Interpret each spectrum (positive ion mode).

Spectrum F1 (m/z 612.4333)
strong (>30%): 114.0917 [C6H12NO+]
medium (5-30%): 74.0969 [C4H12N+] 96.0812 [C6H10N+] 209.1650 [C12H21N2O+] 227.1751 228.1597 [C12H22NO3+] 245.1858 [C12H25N2O3+] 340.2605 [C18H34N3O3+] 341.2440 [C18H33N2O4+] 358.2698 453.3410 454.3286 [C24H44N3O5+] 584.4325 612.4291 [C31H58N5O7+ precursor]
weak (<5%): 69.0703 113.1079 132.1019 142.9047 223.2850 225.8931 226.1918 265.1570 301.3600 322.2476 326.8202 461.2483 471.3539 594.4277
Result: C31H58N5O7+; most likely C31H57N5O7 as [M+H]+. No structure assigned. This scan alone may not settle the call. RT = 4.6 min

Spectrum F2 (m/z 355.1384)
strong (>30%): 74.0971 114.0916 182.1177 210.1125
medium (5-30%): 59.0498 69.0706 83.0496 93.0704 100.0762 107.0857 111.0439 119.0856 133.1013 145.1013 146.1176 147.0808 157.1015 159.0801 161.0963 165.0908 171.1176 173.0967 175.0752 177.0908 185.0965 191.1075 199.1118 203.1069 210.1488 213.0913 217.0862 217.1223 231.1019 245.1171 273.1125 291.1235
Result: Ion formula probably C17H23O8+. Much of the strong signal is not assigned to this ion. RT = 4.6 min

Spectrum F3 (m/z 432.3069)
strong (>30%): 74.0971 [C4H12N+] 114.0916 [C6H12NO+]
medium (5-30%): 57.0707 [C4H9+] 83.0499 [C5H7O+] 187.0734 218.1248 218.1513 [C9H20N3O3+] 224.1288 [C12H18NO3+] 227.1074 [C15H15O2+] 228.1584 256.1536 303.3462
weak (<5%): 198.7830 278.7627 333.1321
Result: Ion formula probably C21H42N3O6+. RT = 4.7 min

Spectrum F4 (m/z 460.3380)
strong (>30%): 114.0917 [C6H12NO+] 228.1595 [C12H22NO3+]
medium (5-30%): 74.0971 [C4H12N+] 132.1019 [C6H14NO2+] 355.2228 387.2488
weak (<5%): 57.0706 [C4H9+] 69.0705 84.8662 96.0810 111.0442 115.0754 115.0947 143.0701 176.9257 223.1443 [C12H19N2O2+] 227.1749 242.1382 244.8185 245.1849 256.1529 299.0954 365.1527 369.2387 442.1962
Result: Ion formula probably C23H46N3O6+. RT = 4.7 min

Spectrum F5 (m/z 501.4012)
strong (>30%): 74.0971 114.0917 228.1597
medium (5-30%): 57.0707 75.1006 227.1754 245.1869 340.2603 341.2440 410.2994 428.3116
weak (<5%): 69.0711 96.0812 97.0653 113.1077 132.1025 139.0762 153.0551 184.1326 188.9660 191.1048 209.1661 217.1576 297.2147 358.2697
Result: Fragments with one fitting formula: 114.0917 C6H12NO+, 74.0971 C4H12N+. Candidate ion formulas, none certain: C26H53N4O5+ (score 0.30, explains 77%). RT = 4.7 min

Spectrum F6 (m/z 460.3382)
strong (>30%): 114.0916 [C6H12NO+] 242.1749 [C13H24NO3+]
medium (5-30%): 69.0706 [C5H9+] 74.0970 [C4H12N+] 129.0911 [C7H13O2+] 146.1177 [C7H16NO2+] 228.1592 [C12H22NO3+] 369.2380 387.2485
weak (<5%): 96.0810 97.0650 217.9767 218.0031 224.1285 241.1913 259.2019 [C13H27N2O3+] 355.2230
Result: C23H46N3O6+; most likely C23H42N2O6 as [M+NH4]+. No structure assigned. RT = 4.8 min

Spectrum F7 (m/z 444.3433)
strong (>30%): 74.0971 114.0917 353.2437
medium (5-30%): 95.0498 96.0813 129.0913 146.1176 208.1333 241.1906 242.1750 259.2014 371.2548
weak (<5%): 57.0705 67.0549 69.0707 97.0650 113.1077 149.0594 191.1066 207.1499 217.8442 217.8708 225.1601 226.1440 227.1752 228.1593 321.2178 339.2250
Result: Fragments with one fitting formula: 146.1176 C7H16NO2+, 129.0913 C7H13O2+, 114.0917 C6H12NO+, 96.0813 C6H10N+, 95.0498 C6H7O+, 74.0971 C4H12N+. Candidate ion formulas, none certain: C23H46N3O5+ (score 0.34, explains 67%). RT = 4.9 min

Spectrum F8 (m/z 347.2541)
strong (>30%): 74.0970 [C4H12N+] 210.1125
medium (5-30%): 57.0706 [C4H9+] 96.0812 [C6H10N+] 114.0916 [C6H12NO+] 129.0547 [C6H9O3+] 228.1238 242.1386 274.1649 [C13H24NO5+ (loss of C4H11N)]
weak (<5%): 69.0706 [C5H9+] 97.0650 101.0600 114.0553 [C5H8NO2+] 129.0910 157.1007 159.1171 171.1166 182.1178 183.1172 185.0970 185.1334 195.1175 197.1328 199.1121 211.1120 213.0909 213.1274 219.0128 227.1065 227.1434 237.1292 241.1226 255.1384 283.1336 301.1444 329.1400
Result: Ion formula probably C17H35N2O5+. Another ion of the same compound would help confirm this. RT = 4.9 min

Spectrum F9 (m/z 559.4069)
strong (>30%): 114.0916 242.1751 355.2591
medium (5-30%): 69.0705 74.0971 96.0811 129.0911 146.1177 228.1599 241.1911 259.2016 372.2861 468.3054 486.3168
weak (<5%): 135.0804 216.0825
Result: Fragments with one fitting formula: 146.1177 C7H16NO2+, 129.0911 C7H13O2+, 114.0916 C6H12NO+, 96.0811 C6H10N+, 74.0971 C4H12N+, 69.0705 C5H9+. RT = 4.9 min

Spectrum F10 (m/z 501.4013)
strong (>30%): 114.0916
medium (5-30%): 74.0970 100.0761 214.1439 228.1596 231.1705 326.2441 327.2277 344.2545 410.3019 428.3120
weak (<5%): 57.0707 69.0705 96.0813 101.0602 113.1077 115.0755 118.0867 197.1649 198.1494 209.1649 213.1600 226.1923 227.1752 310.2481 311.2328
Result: Fragments with one fitting formula: 114.0916 C6H12NO+, 100.0761 C5H10NO+, 74.0970 C4H12N+. Candidate ion formulas, none certain: C26H53N4O5+ (score 0.17, explains 82%). RT = 4.9 min

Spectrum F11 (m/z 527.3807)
strong (>30%): 114.0916 [C6H12NO+]
medium (5-30%): 74.0970 [C4H12N+] 96.0814 [C6H10N+] 135.0818 [C9H11O+] 227.1754 [C12H23N2O2+] 228.1591 245.1862 [C12H25N2O3+] 303.3280 454.2899
weak (<5%): 57.0708 [C4H9+] 209.1648 [C12H21N2O+] 229.1591 [C16H21O+] 263.1463 278.2987 279.3473 482.1582
Result: C27H51N4O6+; most likely C27H50N4O6 as [M+H]+. No structure assigned. This scan alone may not settle the call. RT = 4.9 min

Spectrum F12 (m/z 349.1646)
strong (>30%): 114.0917
medium (5-30%): 83.0494 [C5H7O+] 105.0697 [C8H9+] 107.0857 [C8H11+] 119.0854 [C9H11+] 133.1011 [C10H13+] 145.1011 [C11H13+] 157.1012 [C12H13+] 159.0800 [C11H11O+] 159.1164 [C12H15+] 171.1164 [C13H15+] 173.0960 [C12H13O+] 175.1115 [C12H15O+] 185.0964 [C13H13O+] 185.1328 [C14H17+] 187.1118 [C13H15O+] 197.1325 [C15H17+] 199.1116 [C14H15O+] 213.1273 [C15H17O+] 215.1076 [C14H15O2+] 215.1426 225.1273 [C16H17O+] 228.1594 229.1215 243.1016 [C15H15O3+] 243.1366 257.1168 257.1529 271.1316 285.1119 285.1485 [C18H21O3+ (loss of CH2O2 + H2O)] 303.1255 303.1579 313.1417 331.1173 331.1566
Result: C19H25O6+; most likely C19H24O6 as [M+H]+. No structure assigned. RT = 5.0 min

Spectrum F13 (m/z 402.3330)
strong (>30%): 74.0971 [C4H12N+] 114.0917 [C6H12NO+]
medium (5-30%): 57.0706 [C4H9+] 132.1020 [C6H14NO2+] 228.1595 [C12H22NO3+] 245.1855 311.2341 329.2441 [C17H33N2O4+ (loss of C4H11N)]
weak (<5%): 75.1005 82.1003 96.0811 107.0858 113.1079 143.0859 197.1651 [C11H21N2O+] 227.1757 [C12H23N2O2+] 303.3366 321.1326
Result: Ion formula probably C21H44N3O4+. RT = 5.1 min

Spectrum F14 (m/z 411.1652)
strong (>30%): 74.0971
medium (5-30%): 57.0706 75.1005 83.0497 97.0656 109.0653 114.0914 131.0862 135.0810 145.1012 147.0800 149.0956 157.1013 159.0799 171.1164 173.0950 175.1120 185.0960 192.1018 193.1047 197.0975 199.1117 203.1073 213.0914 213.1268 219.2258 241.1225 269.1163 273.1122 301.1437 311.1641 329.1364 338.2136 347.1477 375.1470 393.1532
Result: Composition C20H27O9+; not identified further. This scan alone may not settle the call. Much of the strong signal is not assigned to this ion. RT = 5.1 min

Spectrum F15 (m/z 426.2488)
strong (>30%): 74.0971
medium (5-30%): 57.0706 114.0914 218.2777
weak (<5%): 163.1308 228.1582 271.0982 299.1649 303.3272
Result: Candidate ion formulas, none certain: C22H36NO7+ (score 0.67, explains 57%). If C22H36NO7+: fragments: 114.0914 C6H12NO+, 74.0971 C4H12N+, 57.0706 C4H9+. RT = 5.1 min

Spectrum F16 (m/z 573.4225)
strong (>30%): 114.0916 [C6H12NO+] 242.1750 [C13H24NO3+] 355.2592 [C19H35N2O4+]
medium (5-30%): 69.0705 [C5H9+] 96.0812 [C6H10N+] 129.0912 [C7H13O2+] 146.1176 [C7H16NO2+] 209.1646 [C12H21N2O+] 228.1596 [C12H22NO3+] 241.1907 259.2016 [C13H27N2O3+] 341.2427 372.2857 [C19H38N3O4+] 482.3221 500.3335 [C25H46N3O7+ (loss of C4H11N)]
weak (<5%): 74.0970 97.0651 115.0758 195.1501 210.1493 223.1439 224.1287 227.1747 242.1527 323.2343 354.2770 355.2216 369.2389 468.3071
Result: C29H57N4O7+; most likely C29H53N3O7 as [M+NH4]+. No structure assigned. RT = 5.1 min.
Ranked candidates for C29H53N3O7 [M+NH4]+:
  14% COC(=O)CCCCCNC(=O)CCCCCNC(=O)CCCCCNC(=O)CCCCC(=O)OC(C)(C)C (in silico)
  86% other

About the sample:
Source given for the study: environmental samples
Acquired on: Q Exactive
Run details: material: seawater dissolved organic matter (PPL extract); setting: CTD cast seawater; method: LC-MS/MS positive mode, Q Exactive
Study: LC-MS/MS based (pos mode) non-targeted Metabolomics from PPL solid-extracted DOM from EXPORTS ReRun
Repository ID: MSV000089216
